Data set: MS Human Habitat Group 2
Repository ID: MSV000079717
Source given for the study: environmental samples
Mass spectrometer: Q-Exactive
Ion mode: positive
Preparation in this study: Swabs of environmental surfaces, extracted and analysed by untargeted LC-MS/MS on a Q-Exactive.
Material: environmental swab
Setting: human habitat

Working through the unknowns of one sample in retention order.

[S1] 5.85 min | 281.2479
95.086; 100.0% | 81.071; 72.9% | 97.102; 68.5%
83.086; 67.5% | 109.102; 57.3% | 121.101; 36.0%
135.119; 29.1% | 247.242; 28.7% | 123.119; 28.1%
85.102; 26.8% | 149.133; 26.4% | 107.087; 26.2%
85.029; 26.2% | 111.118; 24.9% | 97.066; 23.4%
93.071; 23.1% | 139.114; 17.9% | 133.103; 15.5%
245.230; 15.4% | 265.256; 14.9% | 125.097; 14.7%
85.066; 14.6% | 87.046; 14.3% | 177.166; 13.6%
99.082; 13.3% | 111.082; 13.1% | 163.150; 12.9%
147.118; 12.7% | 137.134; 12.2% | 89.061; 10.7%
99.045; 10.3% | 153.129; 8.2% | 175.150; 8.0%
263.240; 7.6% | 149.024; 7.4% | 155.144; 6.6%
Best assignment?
Tentative formulas, best first: C18H33O2+ (55% of fragment height). Assuming C18H33O2+: fragments: 155.144 C10H19O+, 153.129 C10H17O+, 149.133 C11H17+, 147.118 C11H15+, 137.134 C10H17+, 125.097 C8H13O+, 121.101 C9H13+, 111.082 C7H11O+, 109.102 C8H13+, 99.045 C5H7O2+, 97.102 C7H13+, 95.086 C7H11+, 85.102 C6H13+, 85.066 C5H9O+, 85.029 C4H5O2+, 83.086 C6H11+, 81.071 C6H9+. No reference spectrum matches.

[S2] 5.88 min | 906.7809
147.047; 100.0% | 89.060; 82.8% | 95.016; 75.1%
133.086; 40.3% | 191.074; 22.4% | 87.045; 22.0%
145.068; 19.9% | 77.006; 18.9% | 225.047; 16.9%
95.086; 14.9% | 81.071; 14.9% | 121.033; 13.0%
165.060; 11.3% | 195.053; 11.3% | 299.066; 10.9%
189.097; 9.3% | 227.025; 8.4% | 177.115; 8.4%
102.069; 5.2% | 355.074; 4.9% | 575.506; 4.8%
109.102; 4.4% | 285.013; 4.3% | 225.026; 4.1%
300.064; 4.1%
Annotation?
Small ions: 133.086 C6H13O3+, 95.086 C7H11+, 89.060 C4H9O2+, 87.045 C4H7O2+. Commonly read as 133.086 (polyethylene glycol unit), 89.060 (polyethylene glycol unit), though other structures fit. No confident formula. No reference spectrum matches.

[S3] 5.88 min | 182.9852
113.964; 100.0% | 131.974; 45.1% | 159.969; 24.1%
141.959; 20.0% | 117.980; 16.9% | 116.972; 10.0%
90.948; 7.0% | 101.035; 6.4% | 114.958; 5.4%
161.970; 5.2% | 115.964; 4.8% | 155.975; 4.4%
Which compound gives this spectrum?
Reads as inorganic or metal-containing ion.

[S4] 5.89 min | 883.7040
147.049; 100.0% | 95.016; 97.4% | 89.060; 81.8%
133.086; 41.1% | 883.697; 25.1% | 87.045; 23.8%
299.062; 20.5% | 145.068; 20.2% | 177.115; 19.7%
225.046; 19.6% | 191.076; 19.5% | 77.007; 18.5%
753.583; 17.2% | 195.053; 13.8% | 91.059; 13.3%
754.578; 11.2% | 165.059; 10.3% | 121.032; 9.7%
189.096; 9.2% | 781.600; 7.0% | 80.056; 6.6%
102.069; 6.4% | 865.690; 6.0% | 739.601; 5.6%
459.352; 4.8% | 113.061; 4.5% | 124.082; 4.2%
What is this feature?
Small ions: 89.060 C4H9O2+, 87.045 C4H7O2+. Commonly read as 89.060 (polyethylene glycol unit), though other structures fit. No confident formula. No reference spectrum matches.

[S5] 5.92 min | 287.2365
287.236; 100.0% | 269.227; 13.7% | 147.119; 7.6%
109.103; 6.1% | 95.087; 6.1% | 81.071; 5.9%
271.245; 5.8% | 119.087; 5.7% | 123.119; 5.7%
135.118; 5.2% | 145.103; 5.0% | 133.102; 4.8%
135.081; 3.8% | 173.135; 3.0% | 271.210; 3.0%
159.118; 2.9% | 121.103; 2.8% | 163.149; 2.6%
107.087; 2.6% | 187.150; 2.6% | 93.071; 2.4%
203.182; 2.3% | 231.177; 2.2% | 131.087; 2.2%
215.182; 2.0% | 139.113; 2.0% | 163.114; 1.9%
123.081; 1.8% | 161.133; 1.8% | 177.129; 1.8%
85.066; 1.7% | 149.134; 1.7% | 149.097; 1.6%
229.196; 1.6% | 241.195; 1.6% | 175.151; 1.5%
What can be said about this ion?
Ion formula C20H31O+; adduct and structure open.

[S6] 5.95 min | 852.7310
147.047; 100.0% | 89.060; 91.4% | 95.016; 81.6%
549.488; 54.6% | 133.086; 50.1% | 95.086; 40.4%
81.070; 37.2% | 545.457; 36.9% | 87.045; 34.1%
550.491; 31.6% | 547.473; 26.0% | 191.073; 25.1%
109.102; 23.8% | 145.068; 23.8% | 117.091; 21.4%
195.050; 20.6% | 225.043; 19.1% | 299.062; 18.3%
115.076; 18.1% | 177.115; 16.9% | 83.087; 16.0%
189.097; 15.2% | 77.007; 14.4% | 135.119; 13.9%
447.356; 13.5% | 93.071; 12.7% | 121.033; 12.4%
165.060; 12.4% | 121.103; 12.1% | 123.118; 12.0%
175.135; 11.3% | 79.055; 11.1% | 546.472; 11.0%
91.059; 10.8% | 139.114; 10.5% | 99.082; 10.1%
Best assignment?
Tentative composition C51H98NO8+. This scan alone may not settle the call.

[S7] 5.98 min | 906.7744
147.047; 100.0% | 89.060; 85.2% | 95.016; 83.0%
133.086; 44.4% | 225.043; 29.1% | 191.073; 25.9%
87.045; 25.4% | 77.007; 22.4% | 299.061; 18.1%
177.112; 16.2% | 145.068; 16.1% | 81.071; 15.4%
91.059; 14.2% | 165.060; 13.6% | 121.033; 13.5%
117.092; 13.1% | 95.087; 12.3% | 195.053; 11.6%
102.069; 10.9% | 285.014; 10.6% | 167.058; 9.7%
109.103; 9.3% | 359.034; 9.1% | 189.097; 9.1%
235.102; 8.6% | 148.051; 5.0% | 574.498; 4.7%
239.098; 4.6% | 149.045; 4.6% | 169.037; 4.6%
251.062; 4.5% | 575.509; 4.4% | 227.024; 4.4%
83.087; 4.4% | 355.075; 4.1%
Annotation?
Small ions: 89.060 C4H9O2+, 81.071 C6H9+. Commonly read as 89.060 (polyethylene glycol unit), though other structures fit. No confident formula. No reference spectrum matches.

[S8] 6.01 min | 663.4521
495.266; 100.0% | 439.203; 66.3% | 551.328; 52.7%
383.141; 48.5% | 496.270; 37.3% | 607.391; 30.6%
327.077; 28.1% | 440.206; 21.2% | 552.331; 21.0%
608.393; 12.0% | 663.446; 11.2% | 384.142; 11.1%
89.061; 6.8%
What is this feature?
Ion formula C42H64O4P+; adduct and structure open.
